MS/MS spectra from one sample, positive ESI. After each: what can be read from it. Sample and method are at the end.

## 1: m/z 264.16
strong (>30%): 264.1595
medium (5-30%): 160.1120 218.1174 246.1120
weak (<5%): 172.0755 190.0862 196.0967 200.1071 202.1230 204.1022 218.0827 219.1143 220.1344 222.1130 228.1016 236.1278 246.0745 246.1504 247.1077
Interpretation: Fragments with one fitting formula: 160.1120 C11H14N+. No formula scored well. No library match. Retention time: 128 s.

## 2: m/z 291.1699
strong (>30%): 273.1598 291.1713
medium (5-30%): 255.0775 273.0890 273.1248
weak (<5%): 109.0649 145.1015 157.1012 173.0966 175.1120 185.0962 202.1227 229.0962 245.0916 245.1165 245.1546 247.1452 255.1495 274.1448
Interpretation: No formula scored well. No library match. Retention time: 132 s.

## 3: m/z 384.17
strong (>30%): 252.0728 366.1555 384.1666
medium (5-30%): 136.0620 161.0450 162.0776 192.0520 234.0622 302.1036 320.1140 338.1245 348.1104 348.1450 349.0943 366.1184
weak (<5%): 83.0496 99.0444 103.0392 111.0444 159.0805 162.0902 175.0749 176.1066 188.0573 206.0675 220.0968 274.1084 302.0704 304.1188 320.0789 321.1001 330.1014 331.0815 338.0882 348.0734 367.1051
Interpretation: Fragments with one fitting formula: 162.0776 C7H8N5+, 161.0450 C6H9O5+, 136.0620 C5H6N5+. No formula scored well. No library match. Retention time: 130 s.

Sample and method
Source given for the study: environmental samples
Acquired on: Q Exactive
Sample: material: seawater dissolved organic matter; extract: PPL solid-phase extraction, methanol elution; method: C18 reverse phase, positive ESI, Q Exactive
Dataset: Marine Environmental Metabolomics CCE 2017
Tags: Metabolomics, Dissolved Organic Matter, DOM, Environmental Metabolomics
